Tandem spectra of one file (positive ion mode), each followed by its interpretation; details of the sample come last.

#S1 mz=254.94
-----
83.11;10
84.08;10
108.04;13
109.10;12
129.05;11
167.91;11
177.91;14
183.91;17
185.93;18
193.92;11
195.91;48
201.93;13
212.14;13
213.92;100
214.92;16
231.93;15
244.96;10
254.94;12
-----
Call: Reads as inorganic or metal-containing ion. RT = 20.7 min

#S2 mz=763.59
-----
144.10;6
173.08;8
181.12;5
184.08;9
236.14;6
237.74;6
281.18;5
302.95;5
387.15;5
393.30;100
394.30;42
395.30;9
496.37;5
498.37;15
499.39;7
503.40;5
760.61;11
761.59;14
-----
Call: A weak lead: PC 33:1, C41H80NO8P, [M+NH4]+. RT = 17.5 min

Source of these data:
Species: Peltigera hymenina (lichen)
Instrument: maXis
Preparation in this study: Lichen surface scraped with a needle, extracted with organic solvent (50:50 acetonitrile/water), analysed by UHPLC on a C18 column with Maxis Q-TOF, positive ESI, data-dependent MS/MS.
Method: UHPLC C18, Maxis Q-TOF, positive ESI
Material: lichen surface scrape
Extract: 50:50 acetonitrile/water
Study: Peltigera sp Lichen Average Surface Scrape
